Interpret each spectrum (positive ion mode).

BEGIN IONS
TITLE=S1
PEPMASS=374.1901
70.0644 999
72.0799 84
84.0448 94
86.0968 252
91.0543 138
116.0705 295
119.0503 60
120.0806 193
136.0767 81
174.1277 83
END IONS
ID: Fragments with one fitting formula: 174.1277 C12H16N+, 120.0806 C8H10N+, 116.0705 C5H10NO2+, 91.0543 C7H7+, 86.0968 C5H12N+, 84.0448 C4H6NO+. Commonly read as 120.0806 (phenylalanine immonium), 86.0968 (leucine or isoleucine immonium), though other structures fit. No confident formula. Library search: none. Retention 10.7 min.

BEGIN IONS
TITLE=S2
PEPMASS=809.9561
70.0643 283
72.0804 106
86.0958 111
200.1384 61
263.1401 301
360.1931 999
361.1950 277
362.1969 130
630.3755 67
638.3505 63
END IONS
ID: Fragments with one fitting formula: 72.0804 C4H10N+. No confident formula. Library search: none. Retention 10.7 min.

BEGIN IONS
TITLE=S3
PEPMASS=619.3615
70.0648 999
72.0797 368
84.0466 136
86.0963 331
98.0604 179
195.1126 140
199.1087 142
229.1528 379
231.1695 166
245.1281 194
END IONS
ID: Fragments with one fitting formula: 98.0604 C5H8NO+, 86.0963 C5H12N+, 70.0648 C4H8N+. Commonly read as 86.0963 (leucine or isoleucine immonium), 70.0648 (proline immonium), though other structures fit. No confident formula. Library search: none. Retention 10.6 min.

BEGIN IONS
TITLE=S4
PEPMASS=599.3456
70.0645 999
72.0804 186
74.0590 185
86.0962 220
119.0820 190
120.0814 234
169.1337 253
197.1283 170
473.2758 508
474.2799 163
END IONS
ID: Fragments with one fitting formula: 169.1337 C9H17N2O+, 120.0814 C8H10N+, 119.0820 C4H11N2O2+, 86.0962 C5H12N+, 72.0804 C4H10N+. Commonly read as 120.0814 (phenylalanine immonium), 86.0962 (leucine or isoleucine immonium), though other structures fit. No confident formula. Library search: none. Retention 10.6 min.

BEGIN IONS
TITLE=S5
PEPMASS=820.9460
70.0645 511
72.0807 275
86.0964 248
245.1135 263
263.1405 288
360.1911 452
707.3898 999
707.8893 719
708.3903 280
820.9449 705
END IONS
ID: Fragments with one fitting formula: 86.0964 C5H12N+, 72.0807 C4H10N+, 70.0645 C4H8N+. Commonly read as 86.0964 (leucine or isoleucine immonium), 70.0645 (proline immonium), though other structures fit. No confident formula. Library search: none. Retention 10.7 min.

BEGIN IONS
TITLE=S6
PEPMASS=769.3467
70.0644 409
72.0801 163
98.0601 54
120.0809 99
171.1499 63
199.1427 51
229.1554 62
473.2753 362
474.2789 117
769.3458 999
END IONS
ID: Fragments with one fitting formula: 171.1499 C9H19N2O+, 120.0809 C8H10N+, 98.0601 C5H8NO+, 72.0801 C4H10N+. Commonly read as 120.0809 (phenylalanine immonium), though other structures fit. No confident formula. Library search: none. Retention 10.7 min.

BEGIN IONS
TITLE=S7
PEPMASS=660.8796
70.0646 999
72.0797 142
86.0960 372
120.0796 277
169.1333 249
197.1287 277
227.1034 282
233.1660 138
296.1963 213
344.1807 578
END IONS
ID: Fragments with one fitting formula: 86.0960 C5H12N+, 70.0646 C4H8N+. Commonly read as 86.0960 (leucine or isoleucine immonium), 70.0646 (proline immonium), though other structures fit. No confident formula. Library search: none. Retention 10.7 min.

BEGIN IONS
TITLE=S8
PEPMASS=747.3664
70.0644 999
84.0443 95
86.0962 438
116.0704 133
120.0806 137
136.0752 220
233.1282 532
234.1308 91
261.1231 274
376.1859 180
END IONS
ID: Fragments with one fitting formula: 120.0806 C8H10N+, 116.0704 C5H10NO2+, 86.0962 C5H12N+, 84.0443 C4H6NO+. Commonly read as 86.0962 (leucine or isoleucine immonium), though other structures fit. No confident formula. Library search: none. Retention 10.6 min.

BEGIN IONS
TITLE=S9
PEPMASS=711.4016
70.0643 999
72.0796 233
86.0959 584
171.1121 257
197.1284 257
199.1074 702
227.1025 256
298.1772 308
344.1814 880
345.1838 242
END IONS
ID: Fragments with one fitting formula: 86.0959 C5H12N+. Commonly read as 86.0959 (leucine or isoleucine immonium), though other structures fit. No confident formula. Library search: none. Retention 10.6 min.

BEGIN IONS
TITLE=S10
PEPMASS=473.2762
70.0648 964 C4H8N+
91.0542 633 C7H7+
118.0660 598 C8H8N+
132.0811 188 C9H10N+
145.1015 353 C11H13+
174.1280 999 C12H16N+
215.1390 811 C10H19N2O3+
231.1490 468 C14H19N2O+
259.1446 474 C15H19N2O2+
360.1917 408 C19H26N3O4+ (C6H11NO lost)
END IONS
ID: Tentative composition C25H37N4O5+. (p = 0.71). Retention 10.6 min.

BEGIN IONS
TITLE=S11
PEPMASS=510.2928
70.0647 999 C4H8N+
71.0669 81
105.0327 39
110.0697 39
116.0702 186 C5H10NO2+
137.0660 35
182.1186 39
212.1461 37
282.1451 185 C13H20N3O4+
283.1285 70 C13H19N2O5+
END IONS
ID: Likely formula C24H39N5O7 ([M+H]+, ion C24H40N5O7+). Likely class: Polypeptides. This scan alone may not settle the call. (p = 0.90). Retention 10.6 min.
Possible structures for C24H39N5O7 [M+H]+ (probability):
- CCC(C)C(NC(=O)C1CCCN1C(=O)C(CO)NC(=O)C1CCCN1)C(=O)N1CCCC1C(=O)O (in silico) 0.14
- CCC(C)C(NC(=O)C1CCCN1C(=O)C1CCCN1C(=O)C(N)CO)C(=O)N1CCCC1C(=O)O (in silico) 0.05
- not listed 0.81

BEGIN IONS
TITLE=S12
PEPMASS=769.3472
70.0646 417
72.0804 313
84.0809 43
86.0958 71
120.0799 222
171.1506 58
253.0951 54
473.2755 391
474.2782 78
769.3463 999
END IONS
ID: Fragments with one fitting formula: 86.0958 C5H12N+, 84.0809 C5H10N+, 72.0804 C4H10N+, 70.0646 C4H8N+. Commonly read as 86.0958 (leucine or isoleucine immonium), 70.0646 (proline immonium), though other structures fit. No confident formula. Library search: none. Retention 10.7 min.

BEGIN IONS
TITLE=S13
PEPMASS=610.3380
70.0648 999 C4H8N+
74.0599 148 C3H8NO+
86.0947 133
119.0816 444 C4H11N2O2+
120.0803 229 C8H10N+
126.0532 135 C4H6N4O+•
230.1126 350
471.2533 203 C31H35O4+ (C5H9N5 lost)
473.2816 175 C30H37N2O3+ (C6H7N3O lost)
610.3353 401 precursor
END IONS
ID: Tentative composition C36H44N5O4+. (p = 0.58). Retention 10.6 min.

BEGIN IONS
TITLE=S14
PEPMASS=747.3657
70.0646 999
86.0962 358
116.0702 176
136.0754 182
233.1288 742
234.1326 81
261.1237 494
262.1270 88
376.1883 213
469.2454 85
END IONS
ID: Fragments with one fitting formula: 116.0702 C5H10NO2+, 86.0962 C5H12N+, 70.0646 C4H8N+. Commonly read as 86.0962 (leucine or isoleucine immonium), 70.0646 (proline immonium), though other structures fit. No confident formula. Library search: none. Retention 10.6 min.

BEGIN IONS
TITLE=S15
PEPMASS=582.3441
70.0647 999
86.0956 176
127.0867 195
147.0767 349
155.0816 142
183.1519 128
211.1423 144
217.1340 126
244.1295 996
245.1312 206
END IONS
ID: Fragments with one fitting formula: 155.0816 C7H11N2O2+, 147.0767 C5H11N2O3+, 127.0867 C6H11N2O+, 70.0647 C4H8N+. Commonly read as 70.0647 (proline immonium), though other structures fit. No confident formula. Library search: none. Retention 10.7 min.

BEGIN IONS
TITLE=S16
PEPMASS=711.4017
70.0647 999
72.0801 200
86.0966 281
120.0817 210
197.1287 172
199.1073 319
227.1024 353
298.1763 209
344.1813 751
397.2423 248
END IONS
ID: Fragments with one fitting formula: 86.0966 C5H12N+, 70.0647 C4H8N+. Commonly read as 86.0966 (leucine or isoleucine immonium), 70.0647 (proline immonium), though other structures fit. No confident formula. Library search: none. Retention 10.6 min.

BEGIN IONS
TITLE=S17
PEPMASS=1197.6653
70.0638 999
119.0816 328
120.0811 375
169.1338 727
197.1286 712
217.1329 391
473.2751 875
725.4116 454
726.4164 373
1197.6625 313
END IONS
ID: Fragments with one fitting formula: 169.1338 C9H17N2O+, 120.0811 C8H10N+, 119.0816 C4H11N2O2+. Commonly read as 120.0811 (phenylalanine immonium), though other structures fit. No confident formula. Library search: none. Retention 10.7 min.

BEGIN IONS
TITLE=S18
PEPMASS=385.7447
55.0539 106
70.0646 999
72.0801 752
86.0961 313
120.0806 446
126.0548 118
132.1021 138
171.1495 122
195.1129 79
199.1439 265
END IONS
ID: Fragments with one fitting formula: 171.1495 C9H19N2O+, 132.1021 C6H14NO2+, 126.0548 C6H8NO2+, 120.0806 C8H10N+, 86.0961 C5H12N+, 70.0646 C4H8N+, 55.0539 C4H7+. Commonly read as 120.0806 (phenylalanine immonium), 86.0961 (leucine or isoleucine immonium), 70.0646 (proline immonium), though other structures fit. No confident formula. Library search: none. Retention 10.6 min.

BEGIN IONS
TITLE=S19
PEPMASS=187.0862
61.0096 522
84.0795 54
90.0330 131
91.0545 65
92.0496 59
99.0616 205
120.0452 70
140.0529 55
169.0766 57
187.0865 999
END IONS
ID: Tentative composition C11H11N2O+. This scan alone may not settle the call. Retention 10.6 min.

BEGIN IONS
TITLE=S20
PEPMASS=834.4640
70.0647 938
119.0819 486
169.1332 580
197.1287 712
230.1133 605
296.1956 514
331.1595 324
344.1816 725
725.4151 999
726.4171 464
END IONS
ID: Fragments with one fitting formula: 119.0819 C4H11N2O2+, 70.0647 C4H8N+. Commonly read as 70.0647 (proline immonium), though other structures fit. No confident formula. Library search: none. Retention 10.6 min.

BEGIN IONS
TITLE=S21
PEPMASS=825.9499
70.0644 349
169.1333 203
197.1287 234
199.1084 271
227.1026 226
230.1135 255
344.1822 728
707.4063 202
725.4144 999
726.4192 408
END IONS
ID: No confident formula. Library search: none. Retention 10.6 min.

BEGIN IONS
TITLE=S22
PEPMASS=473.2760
70.0645 439 C4H8N+
91.0549 428 C7H7+
118.0654 280 C8H8N+
132.0806 145 C9H10N+
145.1008 140 C11H13+
174.1281 432 C12H16N+
215.1388 999 C10H19N2O3+
231.1496 530 C14H19N2O+
259.1443 508 C15H19N2O2+
360.1913 214 C19H26N3O4+ (C6H11NO lost)
END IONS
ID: Tentative composition C25H37N4O5+. (p = 0.71). Retention 10.6 min.

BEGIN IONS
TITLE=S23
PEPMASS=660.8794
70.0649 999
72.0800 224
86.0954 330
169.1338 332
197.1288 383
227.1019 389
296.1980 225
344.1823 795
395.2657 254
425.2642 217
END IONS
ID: Fragments with one fitting formula: 169.1338 C9H17N2O+, 70.0649 C4H8N+. Commonly read as 70.0649 (proline immonium), though other structures fit. No confident formula. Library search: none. Retention 10.7 min.

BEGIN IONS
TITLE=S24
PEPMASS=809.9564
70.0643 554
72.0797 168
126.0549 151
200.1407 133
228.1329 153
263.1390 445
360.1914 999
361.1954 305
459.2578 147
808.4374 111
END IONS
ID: Fragments with one fitting formula: 126.0549 C6H8NO2+. No confident formula. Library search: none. Retention 10.7 min.

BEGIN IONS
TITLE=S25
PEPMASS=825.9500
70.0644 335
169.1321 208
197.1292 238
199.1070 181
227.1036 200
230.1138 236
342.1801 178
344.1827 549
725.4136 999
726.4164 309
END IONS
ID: No confident formula. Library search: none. Retention 10.6 min.

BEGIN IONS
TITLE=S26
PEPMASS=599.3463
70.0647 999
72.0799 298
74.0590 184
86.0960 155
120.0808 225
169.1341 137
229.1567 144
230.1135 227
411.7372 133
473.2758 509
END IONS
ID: Fragments with one fitting formula: 169.1341 C9H17N2O+, 120.0808 C8H10N+, 86.0960 C5H12N+, 70.0647 C4H8N+. Commonly read as 120.0808 (phenylalanine immonium), 86.0960 (leucine or isoleucine immonium), 70.0647 (proline immonium), though other structures fit. No confident formula. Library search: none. Retention 10.6 min.

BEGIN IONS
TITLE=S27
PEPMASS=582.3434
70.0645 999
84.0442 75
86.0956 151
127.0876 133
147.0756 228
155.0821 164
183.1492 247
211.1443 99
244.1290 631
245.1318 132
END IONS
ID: Fragments with one fitting formula: 155.0821 C7H11N2O2+, 84.0442 C4H6NO+, 70.0645 C4H8N+. Commonly read as 70.0645 (proline immonium), though other structures fit. No confident formula. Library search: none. Retention 10.7 min.

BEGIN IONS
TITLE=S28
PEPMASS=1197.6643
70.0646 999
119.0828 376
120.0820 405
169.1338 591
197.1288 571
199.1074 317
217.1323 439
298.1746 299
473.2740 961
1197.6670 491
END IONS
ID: Fragments with one fitting formula: 169.1338 C9H17N2O+, 70.0646 C4H8N+. Commonly read as 70.0646 (proline immonium), though other structures fit. No confident formula. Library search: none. Retention 10.7 min.

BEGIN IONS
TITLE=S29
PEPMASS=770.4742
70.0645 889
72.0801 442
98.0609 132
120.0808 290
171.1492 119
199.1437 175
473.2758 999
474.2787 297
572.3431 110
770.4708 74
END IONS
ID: Fragments with one fitting formula: 171.1492 C9H19N2O+, 120.0808 C8H10N+, 72.0801 C4H10N+. Commonly read as 120.0808 (phenylalanine immonium), though other structures fit. No confident formula. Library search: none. Retention 10.6 min.

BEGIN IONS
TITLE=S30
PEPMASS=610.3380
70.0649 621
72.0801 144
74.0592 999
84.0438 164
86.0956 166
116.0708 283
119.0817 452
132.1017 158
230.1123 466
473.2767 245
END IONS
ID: Fragments with one fitting formula: 132.1017 C6H14NO2+, 119.0817 C4H11N2O2+, 116.0708 C5H10NO2+, 84.0438 C4H6NO+, 70.0649 C4H8N+. Commonly read as 84.0438 (glutamate or glutamine fragment), 70.0649 (proline immonium), though other structures fit. No confident formula. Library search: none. Retention 10.6 min.

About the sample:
Organism or sample type: Pseudomonas aeruginosa
Acquired on: timsTOF Pro
Study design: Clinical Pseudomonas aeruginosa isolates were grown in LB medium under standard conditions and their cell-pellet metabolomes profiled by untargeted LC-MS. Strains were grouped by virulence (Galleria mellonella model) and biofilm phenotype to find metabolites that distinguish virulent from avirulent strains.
This injection: method: reversed-phase C18 LC-MS, ESI positive, timsTOF Pro; extract: methanol; material: bacterial cell pellet; time: grown to OD600 about 2; medium: LB medium; strain: isolate ESP067
Dataset: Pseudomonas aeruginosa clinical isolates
